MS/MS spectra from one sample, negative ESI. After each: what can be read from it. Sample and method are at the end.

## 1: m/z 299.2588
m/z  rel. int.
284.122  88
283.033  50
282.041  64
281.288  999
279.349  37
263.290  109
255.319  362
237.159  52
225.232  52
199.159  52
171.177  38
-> Tentative composition C18H35O3-. Some main peaks are unassigned, so the spectrum may be mixed. RT = 5764 s Collision energy 35.

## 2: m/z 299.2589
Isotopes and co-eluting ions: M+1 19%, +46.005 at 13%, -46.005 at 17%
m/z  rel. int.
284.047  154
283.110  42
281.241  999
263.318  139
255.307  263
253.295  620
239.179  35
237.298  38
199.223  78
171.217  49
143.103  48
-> Tentative composition C18H35O3-. Some main peaks are unassigned, so the spectrum may be mixed. RT = 5766 s Collision energy 35.

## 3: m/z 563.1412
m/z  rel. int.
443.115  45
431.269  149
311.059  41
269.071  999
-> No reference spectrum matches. Tentative formulas, best first: C18H33N2O14P2- (score 0.13, explains 57%). The spectrum may be mixed. RT = 5791 s Collision energy 35.

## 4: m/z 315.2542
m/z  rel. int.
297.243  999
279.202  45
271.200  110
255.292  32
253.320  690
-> C18H35O4-; most likely C18H36O4 as [M-H]-. No structure assigned. RT = 5796 s Collision energy 35.
Possible structures for C18H36O4 [M-H]- (probability): 9,10-Dihydroxystearic acid, CCCCCCCCC(O)C(O)CCCCCCCC(=O)O, p=0.24; 9,18-dihydroxyoctadecanoic acid, O=C(O)CCCCCCCC(O)CCCCCCCCCO, p=0.11; 10,18-dihydroxyoctadecanoic acid, O=C(O)CCCCCCCCC(O)CCCCCCCCO, p=0.11; 12,18-dihydroxyoctadecanoate, O=C(O)CCCCCCCCCCC(O)CCCCCCO, p=0.07; something else, p=0.47
Annotated peaks: 297.243 = C18H33O3-

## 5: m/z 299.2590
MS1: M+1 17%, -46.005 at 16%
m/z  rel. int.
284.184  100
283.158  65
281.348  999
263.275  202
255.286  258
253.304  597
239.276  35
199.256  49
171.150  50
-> The ion is C18H35O3-. Some main peaks are unassigned, so the spectrum may be mixed. RT = 5798 s Collision energy 35.

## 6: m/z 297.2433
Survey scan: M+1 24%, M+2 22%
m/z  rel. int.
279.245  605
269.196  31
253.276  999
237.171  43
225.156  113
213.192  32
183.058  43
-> Tentative composition C18H33O3-. A better scan would help confirm this. Some main peaks are unassigned, so the spectrum may be mixed. RT = 5807 s Collision energy 35.

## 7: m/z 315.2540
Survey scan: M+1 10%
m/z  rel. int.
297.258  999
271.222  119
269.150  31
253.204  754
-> Tentative composition C18H35O4-. Some main peaks are unassigned, so the spectrum may be mixed. RT = 5817 s Collision energy 35.

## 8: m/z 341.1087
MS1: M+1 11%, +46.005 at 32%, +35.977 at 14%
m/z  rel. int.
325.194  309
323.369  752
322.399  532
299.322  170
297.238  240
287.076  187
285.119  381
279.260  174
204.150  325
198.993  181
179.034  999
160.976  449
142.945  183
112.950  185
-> Tentative composition C12H21O11-. Some main peaks are unassigned, so the spectrum may be mixed. RT = 5823 s Collision energy 35.

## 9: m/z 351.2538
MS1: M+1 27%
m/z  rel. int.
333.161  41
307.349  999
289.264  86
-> Tentative composition C21H35O4-. Some main peaks are unassigned, so the spectrum may be mixed. RT = 5835 s Collision energy 35.

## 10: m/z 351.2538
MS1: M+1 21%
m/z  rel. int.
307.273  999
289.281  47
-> Tentative composition C21H35O4-. A better scan would help confirm this. Some main peaks are unassigned, so the spectrum may be mixed. RT = 5837 s Collision energy 35.

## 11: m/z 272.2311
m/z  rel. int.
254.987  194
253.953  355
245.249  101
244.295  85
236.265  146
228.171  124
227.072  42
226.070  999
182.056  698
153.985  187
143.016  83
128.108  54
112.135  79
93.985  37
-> Tentative composition C16H31O3-. What was isolated is the M+1 isotope of that ion. RT = 5838 s Collision energy 35.

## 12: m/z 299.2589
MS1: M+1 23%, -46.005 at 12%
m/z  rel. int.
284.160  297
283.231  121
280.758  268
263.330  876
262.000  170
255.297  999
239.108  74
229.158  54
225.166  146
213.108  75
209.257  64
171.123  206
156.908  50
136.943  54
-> Tentative composition C18H35O3-. Some main peaks are unassigned, so the spectrum may be mixed. RT = 5840 s Collision energy 35.

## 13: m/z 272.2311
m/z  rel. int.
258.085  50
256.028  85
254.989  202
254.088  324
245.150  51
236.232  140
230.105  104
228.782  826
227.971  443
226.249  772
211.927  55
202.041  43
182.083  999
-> Tentative composition C16H31O3-. What was isolated is the M+1 isotope of that ion. RT = 5841 s Collision energy 35.

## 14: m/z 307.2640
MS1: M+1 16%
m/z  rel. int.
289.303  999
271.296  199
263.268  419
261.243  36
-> Tentative composition C20H35O2-. Some main peaks are unassigned, so the spectrum may be mixed. RT = 5843 s Collision energy 35.

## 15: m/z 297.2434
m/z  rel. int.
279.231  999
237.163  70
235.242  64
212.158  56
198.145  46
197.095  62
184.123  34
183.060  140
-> The ion is C18H33O3-. RT = 5844 s Collision energy 35.

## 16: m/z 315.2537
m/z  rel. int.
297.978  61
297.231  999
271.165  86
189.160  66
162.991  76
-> Tentative composition C18H35O4-. Some main peaks are unassigned, so the spectrum may be mixed. RT = 5852 s Collision energy 35.

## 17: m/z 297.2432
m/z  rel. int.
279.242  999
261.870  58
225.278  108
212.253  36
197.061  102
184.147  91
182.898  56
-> Tentative composition C18H33O3-. Some main peaks are unassigned, so the spectrum may be mixed. RT = 5857 s Collision energy 35.

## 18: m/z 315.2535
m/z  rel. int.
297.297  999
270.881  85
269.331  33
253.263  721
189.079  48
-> Tentative composition C18H35O4-. Some main peaks are unassigned, so the spectrum may be mixed. RT = 5860 s Collision energy 35.

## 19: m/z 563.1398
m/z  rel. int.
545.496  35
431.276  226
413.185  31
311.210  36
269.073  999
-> The ion is C26H27O14-. Some main peaks are unassigned, so the spectrum may be mixed. The spectrum may be mixed. RT = 5886 s Collision energy 35.

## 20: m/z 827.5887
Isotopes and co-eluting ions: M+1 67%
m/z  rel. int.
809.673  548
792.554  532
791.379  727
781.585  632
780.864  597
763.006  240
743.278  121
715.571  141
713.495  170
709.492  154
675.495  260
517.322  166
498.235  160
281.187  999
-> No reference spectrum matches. No confident formula. Precursor loses H2O + NH3 to 792.554, CH2O2 to 781.585. RT = 5891 s Collision energy 35.

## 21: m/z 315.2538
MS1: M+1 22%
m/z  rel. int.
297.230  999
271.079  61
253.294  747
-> Tentative composition C18H35O4-. Some main peaks are unassigned, so the spectrum may be mixed. RT = 5892 s Collision energy 35.

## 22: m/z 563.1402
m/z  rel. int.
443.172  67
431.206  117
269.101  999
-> Tentative composition C26H27O14-. A better scan would help confirm this. The spectrum may be mixed. RT = 5892 s Collision energy 35.

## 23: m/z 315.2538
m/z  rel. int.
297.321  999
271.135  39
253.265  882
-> Tentative composition C18H35O4-. Some main peaks are unassigned, so the spectrum may be mixed. RT = 5894 s Collision energy 35.

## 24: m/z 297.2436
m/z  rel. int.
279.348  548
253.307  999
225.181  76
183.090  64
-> Tentative composition C18H33O3-. Some main peaks are unassigned, so the spectrum may be mixed. RT = 5908 s Collision energy 35.

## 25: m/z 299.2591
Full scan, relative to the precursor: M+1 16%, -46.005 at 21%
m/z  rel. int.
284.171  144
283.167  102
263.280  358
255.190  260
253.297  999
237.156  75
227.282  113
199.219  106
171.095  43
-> Tentative composition C18H35O3-. Some main peaks are unassigned, so the spectrum may be mixed. RT = 5910 s Collision energy 35.

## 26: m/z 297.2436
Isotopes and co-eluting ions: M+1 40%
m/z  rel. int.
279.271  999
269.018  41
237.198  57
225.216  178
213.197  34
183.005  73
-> Tentative composition C18H33O3-. Some main peaks are unassigned, so the spectrum may be mixed. RT = 5910 s Collision energy 35.

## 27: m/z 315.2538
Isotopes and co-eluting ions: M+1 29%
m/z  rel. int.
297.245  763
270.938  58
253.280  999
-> The ion is C18H35O4-. Some main peaks are unassigned, so the spectrum may be mixed. RT = 5930 s Collision energy 35.

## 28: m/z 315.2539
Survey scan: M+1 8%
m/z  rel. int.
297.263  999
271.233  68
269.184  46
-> Tentative composition C18H35O4-. Some main peaks are unassigned, so the spectrum may be mixed. RT = 5934 s Collision energy 35.

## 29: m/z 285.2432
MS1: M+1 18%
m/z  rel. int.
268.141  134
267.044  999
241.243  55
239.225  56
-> Tentative composition C17H33O3-. Some main peaks are unassigned, so the spectrum may be mixed. RT = 5937 s Collision energy 35.

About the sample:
Listed for the study as a whole: Petroselinum crispum, blank sample
Mass spectrometer: LTQ-FT (Thermo Fisher Scientific)
Run details: cultivar: Paramount; organism: Petroselinum crispum; treatment: cultivation shelf grown, 34S labeled
Dataset: LC-MS analysis of parsley
Accession: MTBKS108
